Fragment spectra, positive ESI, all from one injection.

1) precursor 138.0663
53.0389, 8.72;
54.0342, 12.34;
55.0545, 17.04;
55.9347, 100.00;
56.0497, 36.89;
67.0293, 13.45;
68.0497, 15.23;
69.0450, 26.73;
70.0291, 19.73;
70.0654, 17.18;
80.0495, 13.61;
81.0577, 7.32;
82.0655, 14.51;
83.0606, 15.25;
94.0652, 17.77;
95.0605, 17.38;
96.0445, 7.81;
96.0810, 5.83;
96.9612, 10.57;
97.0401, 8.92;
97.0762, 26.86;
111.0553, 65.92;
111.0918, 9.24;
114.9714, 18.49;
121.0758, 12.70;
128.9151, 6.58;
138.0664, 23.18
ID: Likely formula C6H7N3O ([M+H]+, ion C6H8N3O+). Elutes at 13.2 min.
Peak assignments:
53.0389 C4H5+ (C2H3N3O lost)
54.0342 C3H4N+ (C3H4N2O lost)
55.0545 C4H7+ (C2HN3O lost)
56.0497 C3H6N+ (C3H2N2O lost)
67.0293 C3H3N2+ (C3H5NO lost)
68.0497 C4H6N+ (C2H2N2O lost)
69.0450 C3H5N2+ (C3H3NO lost)
70.0291 C3H4NO+ (C3H4N2 lost)
70.0654 C4H8N+ (C2N2O lost)
80.0495 C5H6N+ (CH2N2O lost)
82.0655 C5H8N+ (CN2O lost)
83.0606 C4H7N2+ (C2HNO lost)
95.0605 C5H7N2+ (HNCO lost)
96.0445 C5H6NO+ (CH2N2 lost)
97.0401 C4H5N2O+ (C2H3N lost)
111.0553 C5H7N2O+ (HCN lost)
138.0664 precursor

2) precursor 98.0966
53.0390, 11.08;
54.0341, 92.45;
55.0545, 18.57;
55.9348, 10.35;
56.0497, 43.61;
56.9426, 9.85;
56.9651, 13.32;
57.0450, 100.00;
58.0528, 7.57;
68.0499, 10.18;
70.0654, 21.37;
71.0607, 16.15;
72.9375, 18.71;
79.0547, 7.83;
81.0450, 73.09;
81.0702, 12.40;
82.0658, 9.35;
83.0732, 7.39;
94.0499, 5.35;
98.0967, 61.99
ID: Likely formula C6H11N ([M+H]+, ion C6H12N+). Elutes at 13.3 min.

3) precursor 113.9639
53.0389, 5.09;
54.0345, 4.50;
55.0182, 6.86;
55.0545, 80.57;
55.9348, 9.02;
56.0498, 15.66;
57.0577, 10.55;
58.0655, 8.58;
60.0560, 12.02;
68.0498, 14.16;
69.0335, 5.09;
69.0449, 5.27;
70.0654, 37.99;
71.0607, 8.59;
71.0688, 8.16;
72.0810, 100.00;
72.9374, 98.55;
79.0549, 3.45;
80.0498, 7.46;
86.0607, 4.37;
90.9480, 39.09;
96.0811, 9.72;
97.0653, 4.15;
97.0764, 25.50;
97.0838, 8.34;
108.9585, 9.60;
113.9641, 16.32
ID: Likely iron adduct ion: FeC2H4NO+. A better scan would help confirm this. Elutes at 13.3 min.

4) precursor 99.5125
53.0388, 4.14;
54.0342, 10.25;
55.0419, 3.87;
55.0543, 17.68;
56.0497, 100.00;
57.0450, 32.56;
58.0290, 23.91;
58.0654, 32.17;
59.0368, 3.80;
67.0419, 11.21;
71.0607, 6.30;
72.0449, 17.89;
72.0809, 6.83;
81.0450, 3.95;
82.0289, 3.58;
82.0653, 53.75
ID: Unknown. Elutes at 13.3 min.

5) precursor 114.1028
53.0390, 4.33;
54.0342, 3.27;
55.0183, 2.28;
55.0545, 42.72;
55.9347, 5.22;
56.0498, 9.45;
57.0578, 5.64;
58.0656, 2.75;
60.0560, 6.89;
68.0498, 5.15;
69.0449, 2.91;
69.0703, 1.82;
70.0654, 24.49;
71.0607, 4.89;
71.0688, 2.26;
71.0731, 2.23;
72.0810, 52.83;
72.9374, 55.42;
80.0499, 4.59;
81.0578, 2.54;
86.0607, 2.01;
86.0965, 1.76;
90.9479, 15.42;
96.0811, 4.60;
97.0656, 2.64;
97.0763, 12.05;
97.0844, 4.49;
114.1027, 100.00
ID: Best ion formula, uncertain: C5H12N3+. Elutes at 13.3 min.
Candidates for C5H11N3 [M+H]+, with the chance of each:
4,5-dimethyl-4,5-dihydro-1H-imidazol-2-amine, CC1N=C(N)NC1C: 0.15
2-(2-methylprop-1-enyl)guanidine, CC(C)=CN=C(N)N: 0.10
pyrrolidine-1-carboximidamide, N=C(N)N1CCCC1: 0.03
none of these: 0.72
Peak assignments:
53.0390 C4H5+ (CH7N3 lost)
54.0342 C3H4N+ (C2H8N2 lost)
55.0545 C4H7+ (CH5N3 lost)
56.0498 C3H6N+ (C2H6N2 lost)
58.0656 C3H8N+ (C2H4N2 lost)
68.0498 C4H6N+ (CH6N2 lost)
69.0449 C3H5N2+ (C2H7N lost)
70.0654 C4H8N+ (CH4N2 lost)
71.0607 C3H7N2+ (C2H5N lost)
72.0810 C4H10N+ (CH2N2 lost)
97.0763 C5H9N2+ (NH3 lost)
114.1027 precursor

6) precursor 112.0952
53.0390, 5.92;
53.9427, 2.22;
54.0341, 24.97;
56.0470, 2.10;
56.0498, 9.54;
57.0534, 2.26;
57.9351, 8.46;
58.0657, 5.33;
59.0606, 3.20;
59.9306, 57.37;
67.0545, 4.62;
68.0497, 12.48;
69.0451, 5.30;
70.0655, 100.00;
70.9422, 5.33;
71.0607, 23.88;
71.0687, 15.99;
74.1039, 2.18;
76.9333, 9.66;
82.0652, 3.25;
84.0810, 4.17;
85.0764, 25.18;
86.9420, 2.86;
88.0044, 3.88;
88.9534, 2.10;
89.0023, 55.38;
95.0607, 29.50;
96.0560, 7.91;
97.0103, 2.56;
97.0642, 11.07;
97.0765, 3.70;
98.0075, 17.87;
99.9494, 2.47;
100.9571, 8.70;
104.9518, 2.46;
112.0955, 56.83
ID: No confident match or formula. Elutes at 13.4 min.

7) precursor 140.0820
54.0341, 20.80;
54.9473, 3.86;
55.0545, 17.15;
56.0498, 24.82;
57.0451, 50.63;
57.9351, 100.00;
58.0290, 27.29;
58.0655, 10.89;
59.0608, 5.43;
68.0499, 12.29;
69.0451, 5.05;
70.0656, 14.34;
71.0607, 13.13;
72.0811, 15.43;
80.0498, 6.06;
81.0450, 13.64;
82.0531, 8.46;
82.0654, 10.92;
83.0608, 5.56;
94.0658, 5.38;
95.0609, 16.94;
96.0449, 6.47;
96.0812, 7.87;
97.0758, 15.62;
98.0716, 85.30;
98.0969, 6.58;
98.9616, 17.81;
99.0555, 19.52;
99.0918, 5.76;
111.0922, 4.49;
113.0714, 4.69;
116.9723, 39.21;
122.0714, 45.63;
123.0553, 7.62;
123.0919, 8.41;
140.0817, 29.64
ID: Likely formula C6H9N3O ([M+H]+, ion C6H10N3O+). Elutes at 13.4 min.
Candidates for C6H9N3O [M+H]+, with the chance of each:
4-Amino-5-hydroxymethyl-2-methylpyrimidine, Cc1ncc(CO)c(=N)[nH]1: 0.07
N-(1-methylpyrazol-4-yl)acetamide, CC(=O)Nc1cnn(C)c1: 0.04
N-(5-methyl-1H-pyrazol-4-yl)acetamide, CC(=O)Nc1cn[nH]c1C: 0.03
none of these: 0.86
Peak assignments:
54.0341 C3H4N+ (C3H6N2O lost)
55.0545 C4H7+ (C2H3N3O lost)
56.0498 C3H6N+ (C3H4N2O lost)
57.0451 C2H5N2+ (C4H5NO lost)
58.0290 C2H4NO+ (C4H6N2 lost)
58.0655 C3H8N+ (C3H2N2O lost)
59.0608 C2H7N2+ (C4H3NO lost)
68.0499 C4H6N+ (C2H4N2O lost)
69.0451 C3H5N2+ (C3H5NO lost)
70.0656 C4H8N+ (C2H2N2O lost)
71.0607 C3H7N2+ (C3H3NO lost)
72.0811 C4H10N+ (C2N2O lost)
80.0498 C5H6N+ (CH4N2O lost)
81.0450 C4H5N2+ (C2H5NO lost)
82.0654 C5H8N+ (CH2N2O lost)
83.0608 C4H7N2+ (C2H3NO lost)
95.0609 C5H7N2+ (CH3NO lost)
96.0449 C5H6NO+ (CH4N2 lost)
97.0758 C5H9N2+ (HNCO lost)
98.0716 C4H8N3+ (C2H2O lost)
99.0555 C4H7N2O+ (C2H3N lost)
113.0714 C5H9N2O+ (HCN lost)
122.0714 C6H8N3+ (H2O lost)
123.0553 C6H7N2O+ (NH3 lost)
140.0817 precursor

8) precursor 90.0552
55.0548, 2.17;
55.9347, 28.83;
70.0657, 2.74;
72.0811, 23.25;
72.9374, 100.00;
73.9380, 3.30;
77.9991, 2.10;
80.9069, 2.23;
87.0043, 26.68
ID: Best ion formula, uncertain: C3H8NO2+. Much of the strong signal is not assigned to this ion. Elutes at 13.4 min.

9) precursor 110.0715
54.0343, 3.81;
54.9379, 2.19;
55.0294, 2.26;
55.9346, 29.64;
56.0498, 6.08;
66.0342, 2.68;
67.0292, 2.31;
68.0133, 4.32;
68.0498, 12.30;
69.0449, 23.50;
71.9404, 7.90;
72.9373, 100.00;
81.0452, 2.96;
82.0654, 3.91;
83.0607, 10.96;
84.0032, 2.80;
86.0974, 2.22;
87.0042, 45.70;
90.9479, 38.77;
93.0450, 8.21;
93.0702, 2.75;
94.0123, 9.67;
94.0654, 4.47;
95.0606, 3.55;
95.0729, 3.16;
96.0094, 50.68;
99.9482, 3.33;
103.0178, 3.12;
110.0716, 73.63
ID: The ion is C5H8N3+. Possibly formed in the source. Much of the strong signal is not assigned to this ion. Elutes at 13.4 min.

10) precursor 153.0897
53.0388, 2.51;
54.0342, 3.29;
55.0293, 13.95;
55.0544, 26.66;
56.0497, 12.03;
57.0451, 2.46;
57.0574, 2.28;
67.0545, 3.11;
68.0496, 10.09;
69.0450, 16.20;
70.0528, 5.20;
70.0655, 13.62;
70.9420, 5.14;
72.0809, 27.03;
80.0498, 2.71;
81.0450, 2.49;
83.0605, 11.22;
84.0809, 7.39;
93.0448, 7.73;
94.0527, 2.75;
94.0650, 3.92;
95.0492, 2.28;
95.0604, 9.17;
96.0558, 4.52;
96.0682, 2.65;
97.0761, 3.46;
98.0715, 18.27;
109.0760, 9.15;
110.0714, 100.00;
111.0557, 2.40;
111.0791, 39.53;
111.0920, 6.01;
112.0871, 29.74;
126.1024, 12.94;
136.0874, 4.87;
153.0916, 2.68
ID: Losses from the precursor: C2H2O to 111.0791. By mass alone: 112.0871 C5H10N3+, 111.0920 C6H11N2+, 110.0714 C5H8N3+, 109.0760 C6H9N2+, 98.0715 C4H8N3+, 95.0604 C5H7N2+, 93.0448 C5H5N2+, 84.0809 C5H10N+, 83.0605 C4H7N2+, 72.0809 C4H10N+, 55.0544 C4H7+. Often a marker: 110.0714 (histidine immonium); isomers are possible. Elutes at 13.4 min.

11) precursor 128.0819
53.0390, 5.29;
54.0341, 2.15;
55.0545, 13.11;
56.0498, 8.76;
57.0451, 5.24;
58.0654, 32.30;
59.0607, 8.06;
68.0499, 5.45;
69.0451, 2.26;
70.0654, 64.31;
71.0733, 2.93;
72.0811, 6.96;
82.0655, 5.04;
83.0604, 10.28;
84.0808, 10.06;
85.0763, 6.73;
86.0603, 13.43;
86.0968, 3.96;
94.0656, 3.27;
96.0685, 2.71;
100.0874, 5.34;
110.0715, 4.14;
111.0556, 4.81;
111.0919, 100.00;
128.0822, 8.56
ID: Best ion formula, uncertain: C5H10N3O+. Elutes at 13.5 min.
Peak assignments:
53.0390 C4H5+ (CH5N3O lost)
55.0545 C4H7+ (CH3N3O lost)
56.0498 C3H6N+ (C2H4N2O lost)
57.0451 C2H5N2+ (C3H5NO lost)
58.0654 C3H8N+ (C2H2N2O lost)
59.0607 C2H7N2+ (C3H3NO lost)
68.0499 C4H6N+ (CH4N2O lost)
70.0654 C4H8N+ (CH2N2O lost)
72.0811 C4H10N+ (CN2O lost)
83.0604 C4H7N2+ (CH3NO lost)
85.0763 C4H9N2+ (HNCO lost)
86.0603 C4H8NO+ (CH2N2 lost)
100.0874 C4H10N3+ (CO lost)
110.0715 C5H8N3+ (H2O lost)
111.0556 C5H7N2O+ (NH3 lost)
128.0822 precursor

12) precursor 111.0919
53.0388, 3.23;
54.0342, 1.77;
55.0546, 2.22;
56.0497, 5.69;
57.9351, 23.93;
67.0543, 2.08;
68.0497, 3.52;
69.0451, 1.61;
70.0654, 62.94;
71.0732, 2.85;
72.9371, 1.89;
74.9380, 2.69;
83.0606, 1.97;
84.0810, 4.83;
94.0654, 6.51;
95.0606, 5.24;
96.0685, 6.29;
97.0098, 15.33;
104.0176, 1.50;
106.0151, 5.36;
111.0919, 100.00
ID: Best ion formula, uncertain: C6H11N2+. Elutes at 13.5 min.
Peak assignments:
53.0388 C4H5+ (C2H6N2 lost)
56.0497 C3H6N+ (C3H5N lost)
68.0497 C4H6N+ (C2H5N lost)
70.0654 C4H8N+ (C2H3N lost)
84.0810 C5H10N+ (HCN lost)
94.0654 C6H8N+ (NH3 lost)
95.0606 C5H7N2+ (CH4 lost)
111.0919 precursor

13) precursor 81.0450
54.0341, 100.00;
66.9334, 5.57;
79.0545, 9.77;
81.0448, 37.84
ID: Best ion formula, uncertain: C4H5N2+. Elutes at 13.5 min.
Candidates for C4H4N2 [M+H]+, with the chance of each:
Pyrimidine, c1cncnc1: 0.38
Pyrazine, c1cnccn1: 0.06
none of these: 0.56
Peak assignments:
54.0341 C3H4N+ (HCN lost)
81.0448 precursor

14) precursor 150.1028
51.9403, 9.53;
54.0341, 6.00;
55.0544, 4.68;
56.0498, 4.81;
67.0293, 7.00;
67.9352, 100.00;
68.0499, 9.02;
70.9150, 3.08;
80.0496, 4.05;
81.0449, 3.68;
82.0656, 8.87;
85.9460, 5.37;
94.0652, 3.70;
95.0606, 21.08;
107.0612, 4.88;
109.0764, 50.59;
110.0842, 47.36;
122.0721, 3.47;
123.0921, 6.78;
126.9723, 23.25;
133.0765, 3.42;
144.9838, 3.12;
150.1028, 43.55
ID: The ion is C8H12N3+. Elutes at 13.5 min.

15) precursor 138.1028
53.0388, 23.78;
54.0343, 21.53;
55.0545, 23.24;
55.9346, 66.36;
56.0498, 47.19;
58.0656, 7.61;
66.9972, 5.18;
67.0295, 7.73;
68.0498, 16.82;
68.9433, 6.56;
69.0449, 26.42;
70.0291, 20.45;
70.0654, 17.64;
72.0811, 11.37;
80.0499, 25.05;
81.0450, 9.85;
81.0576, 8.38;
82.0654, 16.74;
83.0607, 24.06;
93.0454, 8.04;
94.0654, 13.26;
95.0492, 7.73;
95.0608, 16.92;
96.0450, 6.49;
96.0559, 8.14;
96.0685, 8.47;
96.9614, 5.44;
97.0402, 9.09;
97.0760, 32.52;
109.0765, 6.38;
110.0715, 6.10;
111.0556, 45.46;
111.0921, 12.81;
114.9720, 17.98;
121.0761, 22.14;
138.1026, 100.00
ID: The ion is C7H12N3+. Elutes at 13.5 min.
Peak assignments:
53.0388 C4H5+ (C3H7N3 lost)
54.0343 C3H4N+ (C4H8N2 lost)
55.0545 C4H7+ (C3H5N3 lost)
56.0498 C3H6N+ (C4H6N2 lost)
58.0656 C3H8N+ (C4H4N2 lost)
67.0295 C3H3N2+ (C4H9N lost)
68.0498 C4H6N+ (C3H6N2 lost)
69.0449 C3H5N2+ (C4H7N lost)
70.0654 C4H8N+ (C3H4N2 lost)
72.0811 C4H10N+ (C3H2N2 lost)
80.0499 C5H6N+ (C2H6N2 lost)
81.0450 C4H5N2+ (C3H7N lost)
82.0654 C5H8N+ (C2H4N2 lost)
83.0607 C4H7N2+ (C3H5N lost)
93.0454 C5H5N2+ (C2H7N lost)
94.0654 C6H8N+ (CH4N2 lost)
95.0608 C5H7N2+ (C2H5N lost)
96.0559 C4H6N3+ (C3H6 lost)
97.0760 C5H9N2+ (C2H3N lost)
109.0765 C6H9N2+ (CH3N lost)
110.0715 C5H8N3+ (C2H4 lost)
111.0921 C6H11N2+ (HCN lost)
121.0761 C7H9N2+ (NH3 lost)
138.1026 precursor

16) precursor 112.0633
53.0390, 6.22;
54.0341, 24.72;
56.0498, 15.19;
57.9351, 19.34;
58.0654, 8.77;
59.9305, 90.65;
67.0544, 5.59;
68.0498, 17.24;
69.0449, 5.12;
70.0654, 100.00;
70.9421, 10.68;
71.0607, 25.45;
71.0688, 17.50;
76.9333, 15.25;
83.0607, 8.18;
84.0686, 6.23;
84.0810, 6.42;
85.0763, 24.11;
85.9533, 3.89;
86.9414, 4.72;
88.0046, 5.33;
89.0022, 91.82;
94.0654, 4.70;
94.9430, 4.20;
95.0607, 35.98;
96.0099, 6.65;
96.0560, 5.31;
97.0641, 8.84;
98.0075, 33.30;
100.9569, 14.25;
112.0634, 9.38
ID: By mass alone: 95.0607 C5H7N2+, 83.0607 C4H7N2+, 71.0607 C3H7N2+, 70.0654 C4H8N+, 69.0449 C3H5N2+, 68.0498 C4H6N+, 67.0544 C5H7+, 58.0654 C3H8N+, 56.0498 C3H6N+, 54.0341 C3H4N+, 53.0390 C4H5+. Often a marker: 70.0654 (proline immonium); isomers are possible. Elutes at 13.6 min.

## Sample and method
MS platform: Orbitrap Fusion Lumos
Preparation in this study: Orbitrap Fusion Lumos LC-MS/MS of authentic standards for comparison with mushroom extract.
Study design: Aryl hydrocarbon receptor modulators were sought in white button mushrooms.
Run type: standard
Material: 2,2-dithiobis(benzothiazole)
Data set: Isolation and Identification of Aryl Hydrocarbon Receptor Modulators in White Button Mushrooms (Agaricus bisporus)
Keywords: AHR receptor, White botton mushroom, mass spectrometry
Accession: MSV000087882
